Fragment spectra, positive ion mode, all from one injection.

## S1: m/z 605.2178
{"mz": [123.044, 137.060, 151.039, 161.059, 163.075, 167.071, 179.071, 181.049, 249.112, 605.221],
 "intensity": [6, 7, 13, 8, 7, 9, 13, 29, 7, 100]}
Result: Tentatively Lyoniresinol 9'-glucoside, COc1cc(C2c3c(cc(OC)c(O)c3OC)CC(CO)C2COC2OC(CO)C(O)C(O)C2O)cc(OC)c1O or a related isomer (C28H38O13, [M+Na]+). Confidence 0.54. tR 2.0 min.
Chance of each structure for C28H38O13 [M+Na]+: 36% Lyoniresinol 9'-glucoside, COc1cc(C2c3c(cc(OC)c(O)c3OC)CC(CO)C2COC2OC(CO)C(O)C(O)C2O)cc(OC)c1O | 5% Lyoniresinol 9-glucoside, COc1cc(C2c3c(cc(OC)c(O)c3OC)CC(COC3OC(CO)C(O)C(O)C3O)C2CO)cc(OC)c1O | 59% something else
Peaks: 605.221 = C28H38NaO13+ (precursor) | 249.112 = C14H17O4+ | 181.049 = C9H9O4+ | 179.071 = C10H11O3+ | 167.071 = C9H11O3+ | 163.075 = C10H11O2+ | 151.039 = C8H7O3+ | 137.060 = C8H9O2+ | 123.044 = C7H7O2+

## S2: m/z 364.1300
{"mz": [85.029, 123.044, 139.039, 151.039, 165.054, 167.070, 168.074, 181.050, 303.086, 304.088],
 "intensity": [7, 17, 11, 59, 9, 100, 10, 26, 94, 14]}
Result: Small ions: 85.029 C4H5O2+. No confident formula. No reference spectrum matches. tR 0.7 min.

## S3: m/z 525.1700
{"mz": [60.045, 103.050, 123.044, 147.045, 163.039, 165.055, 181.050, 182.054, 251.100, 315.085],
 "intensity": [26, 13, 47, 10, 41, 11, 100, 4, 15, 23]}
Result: Small ions: 103.050 C3H7N2O2+, 60.045 C2H6NO+. Candidate ion formulas, none certain: C23H29N2O12+ (89% of fragment height). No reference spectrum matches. tR 0.8 min.

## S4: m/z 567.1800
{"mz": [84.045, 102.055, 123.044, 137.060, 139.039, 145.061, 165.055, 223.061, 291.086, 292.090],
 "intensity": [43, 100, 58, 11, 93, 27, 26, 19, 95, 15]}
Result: Small ions: 102.055 C4H8NO2+, 84.045 C4H6NO+. Candidate ion formulas, none certain: C25H31N2O13+ (98% of fragment height). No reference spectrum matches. tR 1.5 min.

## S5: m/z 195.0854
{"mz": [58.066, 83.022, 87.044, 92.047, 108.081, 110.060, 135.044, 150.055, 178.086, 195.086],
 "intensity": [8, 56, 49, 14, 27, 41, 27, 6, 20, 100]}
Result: Ion C6H12N4NaO2+, likely [M+Na]+ of C6H12N4O2; structure open. This scan alone may not settle the call. Confidence 0.89. tR 0.4 min.
Chance of each structure for C6H12N4O2 [M+Na]+: 12% 1-(carbamoylamino)but-1-enylurea, CCC=C(NC(N)=O)NC(N)=O | 11% NC(=O)NC1CCCN1C(N)=O (in silico) | 4% Crotonylidene diurea, CC1CC(NC(N)=O)NC(=O)N1 | 4% [1-(carbamoylamino)cyclobutyl]urea, NC(=O)NC1(NC(N)=O)CCC1 | 69% something else
Peaks: 195.086 = C6H12N4NaO2+ (precursor) | 92.047 = C4H7NNa+ | 87.044 = C4H7O2+ | 58.066 = C3H8N+

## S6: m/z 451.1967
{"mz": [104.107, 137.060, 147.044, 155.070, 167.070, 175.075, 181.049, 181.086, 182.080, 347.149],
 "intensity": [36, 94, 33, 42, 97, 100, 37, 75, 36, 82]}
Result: Ion C23H31O9+, likely [M+H]+ of C23H30O9; structure open. Confidence 0.89. tR 1.9 min.
Peaks: 347.149 = C19H23O6+ | 181.086 = C10H13O3+ | 181.049 = C9H9O4+ | 175.075 = C11H11O2+ | 167.070 = C9H11O3+ | 155.070 = C8H11O3+ | 147.044 = C9H7O2+ | 137.060 = C8H9O2+

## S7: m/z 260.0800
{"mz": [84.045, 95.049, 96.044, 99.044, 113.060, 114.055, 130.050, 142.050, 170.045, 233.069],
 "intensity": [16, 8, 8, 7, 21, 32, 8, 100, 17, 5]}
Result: Small ions: 142.050 C6H8NO3+, 130.050 C5H8NO3+, 114.055 C5H8NO2+, 84.045 C4H6NO+. Candidate ion formulas, none certain: C7H18NO7S+ (86% of fragment height). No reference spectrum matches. tR 0.5 min.

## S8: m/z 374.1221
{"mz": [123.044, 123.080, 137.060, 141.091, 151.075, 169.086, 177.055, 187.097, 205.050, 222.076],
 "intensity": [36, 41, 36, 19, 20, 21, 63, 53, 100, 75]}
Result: Ion C19H20NO7+, likely [M+H]+ of C19H19NO7; structure open. Confidence 0.72. tR 1.8 min.
Chance of each structure for C19H19NO7 [M+H]+: 9% 8-(2-Pyrrolidinone-5-yl)-(-)-epicatechin, O=C1CCC(c2c(O)cc(O)c3c2OC(c2ccc(O)c(O)c2)C(O)C3)N1 | 9% 6-(2-Pyrrolidinone-5-yl)-(-)-epicatechin, O=C1CCC(c2c(O)cc3c(c2O)CC(O)C(c2ccc(O)c(O)c2)O3)N1 | 82% something else
Peaks: 222.076 = C11H12NO4+ | 205.050 = C11H9O4+ | 187.097 = C9H15O4+ | 177.055 = C10H9O3+ | 169.086 = C9H13O3+ | 151.075 = C9H11O2+ | 141.091 = C8H13O2+ | 137.060 = C8H9O2+ | 123.044 = C7H7O2+

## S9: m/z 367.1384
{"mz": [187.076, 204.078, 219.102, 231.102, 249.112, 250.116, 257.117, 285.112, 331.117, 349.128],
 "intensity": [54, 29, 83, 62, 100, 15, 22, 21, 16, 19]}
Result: Ion C18H23O8+, likely [M+H]+ of C18H22O8; structure open. Confidence 0.80. tR 1.7 min.
Peaks: 349.128 = C18H21O7+ | 331.117 = C18H19O6+ | 285.112 = C17H17O4+ | 257.117 = C16H17O3+ | 249.112 = C14H17O4+ | 231.102 = C14H15O3+ | 219.102 = C13H15O3+ | 204.078 = C12H12O3+• | 187.076 = C12H11O2+

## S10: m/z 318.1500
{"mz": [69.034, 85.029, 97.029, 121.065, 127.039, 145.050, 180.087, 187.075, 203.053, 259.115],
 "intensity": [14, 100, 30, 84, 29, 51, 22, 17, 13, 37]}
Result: Small ions: 85.029 C4H5O2+, 69.034 C4H5O+. No confident formula. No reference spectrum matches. tR 0.6 min.

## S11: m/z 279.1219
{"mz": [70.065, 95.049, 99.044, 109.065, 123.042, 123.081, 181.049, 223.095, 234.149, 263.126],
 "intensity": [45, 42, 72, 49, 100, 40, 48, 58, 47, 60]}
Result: Small ions: 70.065 C4H8N+. No confident formula. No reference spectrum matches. tR 1.7 min.

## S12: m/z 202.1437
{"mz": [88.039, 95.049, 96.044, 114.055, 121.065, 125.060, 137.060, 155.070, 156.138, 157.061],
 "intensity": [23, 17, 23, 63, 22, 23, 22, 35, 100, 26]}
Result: Ion C10H20NO3+, likely [M+H]+ of C10H19NO3; structure open. Confidence 0.81. tR 0.6 min.
Peaks: 156.138 = C9H18NO+ | 125.060 = C7H9O2+ | 121.065 = C8H9O+ | 114.055 = C5H8NO2+ | 96.044 = C5H6NO+ | 95.049 = C6H7O+ | 88.039 = C3H6NO2+

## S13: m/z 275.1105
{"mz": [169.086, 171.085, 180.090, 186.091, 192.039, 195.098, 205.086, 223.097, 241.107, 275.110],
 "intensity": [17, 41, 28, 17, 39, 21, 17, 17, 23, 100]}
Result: Likely calcium adduct ion: CaC10H23N2O2S+. Confidence 0.57. tR 0.9 min.

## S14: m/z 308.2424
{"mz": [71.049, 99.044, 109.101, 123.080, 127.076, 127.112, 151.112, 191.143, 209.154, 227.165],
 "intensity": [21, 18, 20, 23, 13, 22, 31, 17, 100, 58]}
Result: Ion C15H34NO5+, likely [M+NH4]+ of C15H30O5; structure open. Confidence 0.76. tR 1.1 min.
Peaks: 227.165 = C13H23O3+ | 209.154 = C13H21O2+ | 191.143 = C13H19O+ | 151.112 = C10H15O+ | 127.112 = C8H15O+ | 127.076 = C7H11O2+ | 109.101 = C8H13+ | 99.044 = C5H7O2+ | 71.049 = C4H7O+

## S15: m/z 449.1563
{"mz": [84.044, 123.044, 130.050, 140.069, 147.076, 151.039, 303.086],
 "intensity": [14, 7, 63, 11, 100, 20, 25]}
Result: Ion C21H25N2O9+, likely [M+H]+ of C21H24N2O9; structure open. Confidence 0.87. tR 0.9 min.
Chance of each structure for C21H24N2O9 [M+H]+: 15% NC(=O)CCC(NCc1c(O)cc(O)c2c1OC(c1ccc(O)c(O)c1)C(O)C2)C(=O)O (in silico) | 85% something else
Peaks: 303.086 = C16H15O6+ | 151.039 = C8H7O3+ | 147.076 = C5H11N2O3+ | 130.050 = C5H8NO3+ | 123.044 = C7H7O2+ | 84.044 = C4H6NO+

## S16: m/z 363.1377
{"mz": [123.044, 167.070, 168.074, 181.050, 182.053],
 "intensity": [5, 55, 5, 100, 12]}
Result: Best ion formula, uncertain: C18H20FN2O5+. Confidence 0.51. tR 1.5 min.
Peaks: 123.044 = C7H7O2+

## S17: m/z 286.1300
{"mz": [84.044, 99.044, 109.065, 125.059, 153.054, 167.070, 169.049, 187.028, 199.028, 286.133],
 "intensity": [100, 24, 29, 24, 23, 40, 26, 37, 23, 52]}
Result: Small ions: 84.044 C4H6NO+. Candidate ion formulas, none certain: C13H21ClN3O2+ (91% of fragment height). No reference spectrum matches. tR 0.7 min.

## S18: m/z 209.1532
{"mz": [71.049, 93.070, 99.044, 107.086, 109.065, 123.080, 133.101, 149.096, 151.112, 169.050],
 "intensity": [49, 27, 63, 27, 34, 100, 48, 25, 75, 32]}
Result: Ion C13H21O2+, likely [M+H]+ of C13H20O2; structure open. Confidence 0.85. tR 1.5 min.
Peaks: 151.112 = C10H15O+ | 149.096 = C10H13O+ | 109.065 = C7H9O+ | 107.086 = C8H11+ | 99.044 = C5H7O2+ | 93.070 = C7H9+ | 71.049 = C4H7O+

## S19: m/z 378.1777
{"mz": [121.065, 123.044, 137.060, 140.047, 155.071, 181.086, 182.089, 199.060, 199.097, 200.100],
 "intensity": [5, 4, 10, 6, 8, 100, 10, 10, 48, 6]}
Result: Small ions: 155.071 C8H11O3+. No confident formula. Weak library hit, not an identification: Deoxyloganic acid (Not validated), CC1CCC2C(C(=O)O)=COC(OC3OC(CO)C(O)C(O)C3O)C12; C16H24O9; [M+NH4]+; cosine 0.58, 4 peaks. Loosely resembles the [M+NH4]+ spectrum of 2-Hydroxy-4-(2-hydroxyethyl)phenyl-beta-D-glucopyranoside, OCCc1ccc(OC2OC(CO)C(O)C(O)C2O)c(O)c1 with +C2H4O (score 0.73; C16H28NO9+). tR 1.3 min.

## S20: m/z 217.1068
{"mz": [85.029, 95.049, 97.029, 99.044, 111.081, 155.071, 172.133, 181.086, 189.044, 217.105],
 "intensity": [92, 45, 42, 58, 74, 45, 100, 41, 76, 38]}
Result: Best ion formula, uncertain: C10H17O5+. Confidence 0.65. tR 0.7 min.
Peaks: 217.105 = C10H17O5+ (precursor) | 181.086 = C10H13O3+ | 155.071 = C8H11O3+ | 111.081 = C7H11O+ | 99.044 = C5H7O2+ | 97.029 = C5H5O2+ | 95.049 = C6H7O+ | 85.029 = C4H5O2+

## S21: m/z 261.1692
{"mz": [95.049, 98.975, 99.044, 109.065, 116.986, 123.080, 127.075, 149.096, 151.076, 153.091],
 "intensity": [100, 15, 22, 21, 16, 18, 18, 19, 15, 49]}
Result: Best ion formula, uncertain: C13H25O5+. Confidence 0.61. tR 1.4 min.
Peaks: 149.096 = C10H13O+ | 127.075 = C7H11O2+ | 109.065 = C7H9O+ | 99.044 = C5H7O2+ | 95.049 = C6H7O+

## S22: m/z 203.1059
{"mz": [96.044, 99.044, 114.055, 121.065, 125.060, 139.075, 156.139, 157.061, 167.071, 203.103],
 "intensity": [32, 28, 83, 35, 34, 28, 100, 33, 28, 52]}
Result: Losses from the precursor: C6H6 to 125.060. No confident formula. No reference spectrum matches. tR 0.6 min.

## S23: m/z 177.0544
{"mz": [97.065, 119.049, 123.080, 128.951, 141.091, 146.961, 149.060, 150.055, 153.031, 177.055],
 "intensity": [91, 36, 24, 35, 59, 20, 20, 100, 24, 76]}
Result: Likely calcium adduct ion: CaC4H13N2O3+. Confidence 0.71. tR 0.8 min.

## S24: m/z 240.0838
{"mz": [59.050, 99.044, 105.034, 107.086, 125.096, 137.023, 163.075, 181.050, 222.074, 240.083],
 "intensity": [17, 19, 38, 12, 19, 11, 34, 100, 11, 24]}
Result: Ion C9H15NNaO5+, likely [M+Na]+ of C9H15NO5; structure open. Another ion of the same compound would help confirm this. Confidence 0.72. tR 0.5 min.
Peaks: 240.083 = C9H15NNaO5+ (precursor) | 222.074 = C9H13NNaO4+ | 181.050 = C9H9O4+ | 137.023 = C7H5O3+ | 107.086 = C8H11+ | 105.034 = C7H5O+ | 99.044 = C5H7O2+ | 59.050 = C3H7O+

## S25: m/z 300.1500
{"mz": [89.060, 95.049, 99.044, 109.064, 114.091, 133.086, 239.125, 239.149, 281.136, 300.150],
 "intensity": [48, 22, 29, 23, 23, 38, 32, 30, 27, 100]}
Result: Small ions: 89.060 C4H9O2+. No confident formula. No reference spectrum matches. tR 1.0 min.

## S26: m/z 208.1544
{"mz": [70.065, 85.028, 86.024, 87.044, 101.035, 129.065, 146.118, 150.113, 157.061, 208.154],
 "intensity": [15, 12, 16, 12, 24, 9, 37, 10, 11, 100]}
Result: Best ion formula, uncertain: C9H22NO4+. Confidence 0.77. tR 0.4 min.
Peaks: 208.154 = C9H22NO4+ (precursor) | 150.113 = C6H16NO3+ | 146.118 = C7H16NO2+ | 87.044 = C4H7O2+ | 86.024 = C3H4NO2+ | 85.028 = C4H5O2+ | 70.065 = C4H8N+

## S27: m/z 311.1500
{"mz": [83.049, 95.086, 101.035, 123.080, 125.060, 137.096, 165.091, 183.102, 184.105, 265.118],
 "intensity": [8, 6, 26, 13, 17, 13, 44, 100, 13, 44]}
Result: Losses from the precursor: C6H10O4 to 165.091. Small ions: 95.086 C7H11+. No confident formula. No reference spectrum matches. tR 1.4 min.

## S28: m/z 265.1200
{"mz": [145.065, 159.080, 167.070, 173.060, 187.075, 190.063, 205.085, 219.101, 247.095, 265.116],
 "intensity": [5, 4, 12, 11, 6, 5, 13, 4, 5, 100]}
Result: Best ion formula, uncertain: C13H17N2O4+. Confidence 0.57. tR 1.4 min.
Peaks: 265.116 = C13H17N2O4+ (precursor) | 205.085 = C12H13O3+ | 190.063 = C11H10O3+• | 187.075 = C12H11O2+ | 173.060 = C11H9O2+ | 167.070 = C9H11O3+ | 159.080 = C11H11O+ | 145.065 = C10H9O+

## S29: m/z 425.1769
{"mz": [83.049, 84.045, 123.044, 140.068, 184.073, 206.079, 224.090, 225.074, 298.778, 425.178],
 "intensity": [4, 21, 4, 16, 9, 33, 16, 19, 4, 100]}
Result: Ion C19H30NaO9+, likely [M+Na]+ of C19H30O9; structure open. Another ion of the same compound would help confirm this. Confidence 0.87. tR 0.6 min.
Peaks: 425.178 = C19H30NaO9+ (precursor) | 225.074 = C9H14NaO5+ | 184.073 = C9H12O4+• | 123.044 = C7H7O2+ | 83.049 = C5H7O+

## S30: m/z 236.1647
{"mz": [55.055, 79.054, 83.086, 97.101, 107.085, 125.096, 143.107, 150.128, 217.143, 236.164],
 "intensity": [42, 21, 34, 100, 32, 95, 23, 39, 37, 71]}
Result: Ion formula C14H22NO2+; adduct and structure open. This scan alone may not settle the call. Confidence 0.97. tR 1.9 min.
Peaks: 236.164 = C14H22NO2+ (precursor) | 150.128 = C10H16N+ | 143.107 = C8H15O2+ | 107.085 = C8H11+ | 97.101 = C7H13+ | 83.086 = C6H11+ | 79.054 = C6H7+ | 55.055 = C4H7+

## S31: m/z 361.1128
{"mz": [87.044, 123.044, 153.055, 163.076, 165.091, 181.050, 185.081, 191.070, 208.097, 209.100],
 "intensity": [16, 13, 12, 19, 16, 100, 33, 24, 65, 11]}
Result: Best ion formula, uncertain: C15H21O10+. Another ion of the same compound would help confirm this. Confidence 0.90. tR 1.6 min.
Peaks: 191.070 = C11H11O3+ | 185.081 = C9H13O4+ | 181.050 = C9H9O4+ | 165.091 = C10H13O2+ | 163.076 = C10H11O2+ | 153.055 = C8H9O3+ | 123.044 = C7H7O2+ | 87.044 = C4H7O2+

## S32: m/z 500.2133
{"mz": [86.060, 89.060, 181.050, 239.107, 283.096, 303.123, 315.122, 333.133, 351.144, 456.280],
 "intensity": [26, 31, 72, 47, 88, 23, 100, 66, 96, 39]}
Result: Ion formula C23H34NO11+; adduct and structure open. Confidence 0.97. tR 1.8 min.
Peaks: 351.144 = C18H23O7+ | 333.133 = C18H21O6+ | 303.123 = C17H19O5+ | 239.107 = C16H15O2+ | 181.050 = C9H9O4+ | 89.060 = C4H9O2+

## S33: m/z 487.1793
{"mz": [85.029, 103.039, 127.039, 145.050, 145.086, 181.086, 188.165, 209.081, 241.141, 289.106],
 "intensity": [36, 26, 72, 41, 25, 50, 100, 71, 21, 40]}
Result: Ion C22H31O12+, likely [M+H]+ of C22H30O12; structure open. Confidence 0.86. tR 1.8 min.
Peaks: 289.106 = C16H17O5+ | 209.081 = C11H13O4+ | 181.086 = C10H13O3+ | 145.086 = C7H13O3+ | 145.050 = C6H9O4+ | 127.039 = C6H7O3+ | 103.039 = C4H7O3+ | 85.029 = C4H5O2+

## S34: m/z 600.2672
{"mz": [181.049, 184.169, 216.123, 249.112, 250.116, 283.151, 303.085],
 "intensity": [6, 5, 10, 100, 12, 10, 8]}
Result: Ion C28H42NO13+, likely [M+NH4]+ of C28H38O13; structure open. This scan alone may not settle the call. Confidence 0.85. tR 1.8 min.
Chance of each structure for C28H38O13 [M+NH4]+: 11% Lyoniresinol 9'-glucoside, COc1cc(C2c3c(cc(OC)c(O)c3OC)CC(CO)C2COC2OC(CO)C(O)C(O)C2O)cc(OC)c1O | 89% something else
Peaks: 303.085 = C16H15O6+ | 249.112 = C14H17O4+ | 216.123 = C10H18NO4+ | 184.169 = C11H22NO+ | 181.049 = C9H9O4+

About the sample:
Sample origin: Homo sapiens
Mass spectrometer: Q Exactive
Extract: ethanol-water (9:1)
Material: oral cavity swab
Method: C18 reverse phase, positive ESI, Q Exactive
Time: day 4
Accession: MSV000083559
